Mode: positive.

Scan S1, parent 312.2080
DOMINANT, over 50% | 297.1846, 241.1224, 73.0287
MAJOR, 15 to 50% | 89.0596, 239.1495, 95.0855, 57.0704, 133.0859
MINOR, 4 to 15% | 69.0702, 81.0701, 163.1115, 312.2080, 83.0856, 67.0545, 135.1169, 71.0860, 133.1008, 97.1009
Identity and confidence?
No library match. No formula scored well. By mass alone: 163.1115 C11H15O+, 135.1169 C10H15+, 133.1008 C10H13+, 97.1009 C7H13+, 95.0855 C7H11+, 89.0596 C4H9O2+, 83.0856 C6H11+, 81.0701 C6H9+, 73.0287 C3H5O2+, 71.0860 C5H11+, 69.0702 C5H9+, 67.0545 C5H7+, 57.0704 C4H9+. RT = 2.7 min

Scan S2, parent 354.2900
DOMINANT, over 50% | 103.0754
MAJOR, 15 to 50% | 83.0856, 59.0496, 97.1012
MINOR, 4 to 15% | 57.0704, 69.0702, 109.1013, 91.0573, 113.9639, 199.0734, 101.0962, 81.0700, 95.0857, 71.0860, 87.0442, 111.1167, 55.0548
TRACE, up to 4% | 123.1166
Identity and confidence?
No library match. No formula scored well. By mass alone: 111.1167 C8H15+, 109.1013 C8H13+, 103.0754 C5H11O2+, 101.0962 C6H13O+, 97.1012 C7H13+, 95.0857 C7H11+, 87.0442 C4H7O2+, 83.0856 C6H11+, 81.0700 C6H9+, 71.0860 C5H11+, 69.0702 C5H9+, 59.0496 C3H7O+, 57.0704 C4H9+. RT = 2.7 min

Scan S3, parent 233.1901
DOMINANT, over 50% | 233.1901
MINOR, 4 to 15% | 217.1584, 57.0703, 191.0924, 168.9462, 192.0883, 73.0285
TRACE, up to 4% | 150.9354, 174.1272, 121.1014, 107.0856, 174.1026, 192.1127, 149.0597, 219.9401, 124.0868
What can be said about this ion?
The ion is C16H25O+. A better scan would help confirm this. RT = 2.7 min

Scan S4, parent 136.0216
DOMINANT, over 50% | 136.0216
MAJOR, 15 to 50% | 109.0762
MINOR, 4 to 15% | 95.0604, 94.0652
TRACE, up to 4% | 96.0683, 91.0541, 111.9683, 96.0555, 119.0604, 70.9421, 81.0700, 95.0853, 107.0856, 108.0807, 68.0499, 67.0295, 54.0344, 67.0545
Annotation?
Best ion formula, uncertain: C7H6NS+. This spectrum alone may not be enough to confirm it. RT = 2.7 min

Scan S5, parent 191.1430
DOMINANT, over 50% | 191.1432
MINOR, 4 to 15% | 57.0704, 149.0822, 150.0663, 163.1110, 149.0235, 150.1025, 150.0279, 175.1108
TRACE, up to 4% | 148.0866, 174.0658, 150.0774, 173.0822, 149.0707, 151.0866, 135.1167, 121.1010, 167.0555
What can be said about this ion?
The ion is C13H19O+. A better scan would help confirm this. RT = 2.7 min

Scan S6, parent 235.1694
DOMINANT, over 50% | 235.1694 [C15H23O2+ (precursor)]
MAJOR, 15 to 50% | 179.1069 [C11H15O2+ (C4H8 lost)], 57.0704 [C4H9+ (C11H14O2 lost)]
TRACE, up to 4% | 121.1016 [C9H13+ (C6H10O2 lost)], 95.0854 [C7H11+ (C8H12O2 lost)], 137.1321 [C10H17+ (C5H6O2 lost)], 109.1011 [C8H13+ (C7H10O2 lost)], 217.1956, 180.1101, 81.0704 [C6H9+ (C9H14O2 lost)], 149.1326 [C11H17+ (C4H6O2 lost)], 170.9435, 176.0816, 151.0979, 123.0806, 136.0864, 123.1168, 58.0191
What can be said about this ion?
Tentatively 3,5-Ditert-butyl-4-hydroxybenzaldehyde, CC(C)(C)c1cc(C=O)cc(C(C)(C)C)c1O or a related isomer (C15H22O2, [M+H]+). RT = 2.6 min.
Candidates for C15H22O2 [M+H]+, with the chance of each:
  3,5-Ditert-butyl-4-hydroxybenzaldehyde, CC(C)(C)c1cc(C=O)cc(C(C)(C)C)c1O: 0.43
  3,5-Di-tert-butylsalicylaldehyde, CC(C)(C)c1cc(C=O)c(O)c(C(C)(C)C)c1: 0.06
  not listed: 0.51

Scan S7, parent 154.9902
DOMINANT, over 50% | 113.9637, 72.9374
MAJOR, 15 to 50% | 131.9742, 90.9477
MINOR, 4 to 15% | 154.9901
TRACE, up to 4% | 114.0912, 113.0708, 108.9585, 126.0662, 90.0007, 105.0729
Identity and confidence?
Reads as inorganic or metal-containing ion. RT = 2.7 min

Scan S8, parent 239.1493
DOMINANT, over 50% | 89.0598 [C4H9O2+ (C6H14O4 lost)]
MAJOR, 15 to 50% | 133.0859 [C6H13O3+ (C4H10O3 lost)], 57.0704 [C4H9+ (C6H14O6 lost)], 69.0702 [C5H9+ (C5H14O6 lost)]
MINOR, 4 to 15% | 71.0859 [C5H11+ (C5H12O6 lost)], 95.0856 [C7H11+ (C3H12O6 lost)], 85.0649 [C5H9O+ (C5H14O5 lost)], 81.0701 [C6H9+ (C4H14O6 lost)], 83.0856 [C6H11+ (C4H12O6 lost)], 57.0340 [C3H5O+ (C7H18O5 lost)], 109.1014 [C8H13+ (C2H10O6 lost)], 137.0965 [C9H13O+ (CH10O5 lost)], 123.1169 [C9H15+ (CH8O6 lost)], 126.0915, 55.0547 [C4H7+ (C6H16O6 lost)], 135.1171, 67.0546 [C5H7+ (C5H16O6 lost)]
TRACE, up to 4% | 101.9642
Identity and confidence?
[M+H]+ of C10H22O6; probably pentaethylene glycol, OCCOCCOCCOCCOCCO or a near isomer. Class: Organooxygen compounds. RT = 2.6 min.
Candidates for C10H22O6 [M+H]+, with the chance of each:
  pentaethylene glycol, OCCOCCOCCOCCOCCO: 0.42
  not listed: 0.58

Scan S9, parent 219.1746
DOMINANT, over 50% | 219.1746 [C15H23O+ (precursor)]
MAJOR, 15 to 50% | 57.0703 [C4H9+ (C11H14O lost)]
MINOR, 4 to 15% | 155.9334, 163.1116 [C11H15O+ (C4H8 lost)], 203.1435 [C14H19O+ (CH4 lost)], 154.9738
TRACE, up to 4% | 137.9226, 177.1138, 113.9636, 161.1327 [C12H17+ (C3H6O lost)], 153.9365, 177.0778, 119.0855 [C9H11+ (C6H12O lost)], 135.1163 [C10H15+ (C5H8O lost)], 178.0967, 121.1016 [C9H13+ (C6H10O lost)], 137.1075, 177.1272 [C12H17O+ (C3H6 lost)]
Best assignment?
Ion C15H23O+, likely [M+H]+ of C15H22O; structure open. A better scan would help confirm this. RT = 2.7 min.
Candidates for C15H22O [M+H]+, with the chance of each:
  3,5-Di-tert-butylbenzaldehyde, CC(C)(C)c1cc(C=O)cc(C(C)(C)C)c1: 0.20
  C=C1C=C(C(C)(C)C)C(=O)C(C(C)(C)C)=C1: 0.09
  not listed: 0.71

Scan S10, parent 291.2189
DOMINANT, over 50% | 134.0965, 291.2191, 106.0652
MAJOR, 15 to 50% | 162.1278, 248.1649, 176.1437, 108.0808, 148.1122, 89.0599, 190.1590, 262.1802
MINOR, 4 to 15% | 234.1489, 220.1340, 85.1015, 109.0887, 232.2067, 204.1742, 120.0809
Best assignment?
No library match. No formula scored well. By mass alone: 162.1278 C11H16N+, 148.1122 C10H14N+, 134.0965 C9H12N+, 108.0808 C7H10N+, 106.0652 C7H8N+, 89.0599 C4H9O2+, 85.1015 C6H13+. RT = 2.7 min

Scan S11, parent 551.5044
DOMINANT, over 50% | 57.0704 [C4H9+], 71.0858 [C5H11+], 551.5029 [C35H67O4+ (precursor)], 85.1013 [C6H13+], 95.0855 [C7H11+]
MAJOR, 15 to 50% | 109.1012 [C8H13+], 81.0702 [C6H9+], 83.0857 [C6H11+], 69.0703 [C5H9+], 97.1014 [C7H13+], 67.0546 [C5H7+]
MINOR, 4 to 15% | 123.1166 [C9H15+], 298.3478, 239.2367 [C16H31O+], 391.3137, 508.8722, 524.2155, 111.1170 [C8H15+]
Which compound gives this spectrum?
Best ion formula, uncertain: C35H67O4+. RT = 2.7 min

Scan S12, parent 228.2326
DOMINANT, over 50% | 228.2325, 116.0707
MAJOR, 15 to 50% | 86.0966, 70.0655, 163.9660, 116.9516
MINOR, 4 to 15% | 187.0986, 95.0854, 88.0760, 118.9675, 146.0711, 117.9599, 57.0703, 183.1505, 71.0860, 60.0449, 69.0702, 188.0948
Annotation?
Reads as inorganic or metal-containing ion. A better scan would help confirm this. RT = 2.7 min

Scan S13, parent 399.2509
DOMINANT, over 50% | 199.0730 [C6H16O5P+], 57.0704 [C4H9+]
MAJOR, 15 to 50% | 101.0962 [C6H13O+], 83.0857 [C6H11+], 299.1614 [C12H28O6P+ (C6H12O lost)], 55.0548 [C4H7+], 143.0105 [C2H8O5P+], 98.9842 [H4O4P+]
MINOR, 4 to 15% | 59.0496 [C3H7O+], 124.9995 [C2H6O4P+]
TRACE, up to 4% | 399.2509 [C18H40O7P+ (precursor)], 243.0991, 200.0764, 300.1656, 58.0737
What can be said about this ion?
[M+H]+ of C18H39O7P; best candidate, uncertain: Tri(butoxyethyl)phosphate, CCCCOCCOP(=O)(OCCOCCCC)OCCOCCCC. Class: Organic phosphoric acids and derivatives. RT = 2.7 min.
Candidates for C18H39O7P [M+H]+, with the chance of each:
  Tri(butoxyethyl)phosphate, CCCCOCCOP(=O)(OCCOCCCC)OCCOCCCC: 0.50
  not listed: 0.50

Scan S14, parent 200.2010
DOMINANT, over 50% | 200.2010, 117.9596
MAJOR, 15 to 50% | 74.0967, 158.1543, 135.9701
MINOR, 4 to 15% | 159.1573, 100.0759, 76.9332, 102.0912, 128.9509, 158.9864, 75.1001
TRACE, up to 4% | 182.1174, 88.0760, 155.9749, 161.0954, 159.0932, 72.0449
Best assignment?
Ion C12H26NO+, likely [M+H]+ of C12H25NO; structure open. RT = 2.6 min

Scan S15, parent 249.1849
DOMINANT, over 50% | 249.1850 [C16H25O2+ (precursor)], 193.1223 [C12H17O2+ (C4H8 lost)]
MAJOR, 15 to 50% | 57.0704 [C4H9+ (C12H16O2 lost)]
MINOR, 4 to 15% | 124.0867, 109.1013 [C8H13+ (C8H12O2 lost)], 59.0496 [C3H7O+ (C13H18O lost)], 209.1535 [C13H21O2+ (C3H4 lost)], 190.0973, 95.0856 [C7H11+ (C9H14O2 lost)], 110.1211, 91.9137, 207.1239, 191.1620, 90.1012, 82.9828, 57.0342 [C3H5O+ (C13H20O lost)]
TRACE, up to 4% | 66.8855
Which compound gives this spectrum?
Ion C16H25O2+, likely [M+H]+ of C16H24O2; structure open. RT = 2.7 min.
Candidates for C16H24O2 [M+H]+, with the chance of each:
  3',5'-Bis(tert-butyl)-4'-hydroxyacetophenone, CC(=O)c1cc(C(C)(C)C)c(O)c(C(C)(C)C)c1: 0.36
  [2,6-di(butan-2-yl)phenyl] acetate, CCC(C)c1cccc(C(C)CC)c1OC(C)=O: 0.04
  not listed: 0.60

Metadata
Acquired on: Q Exactive
Method: C18 RP-UHPLC positive, Q Exactive
Run type: blank
Data set: cheese cultures - Jan 2018
Keywords: cheese, bacteria, fungi, untargeted
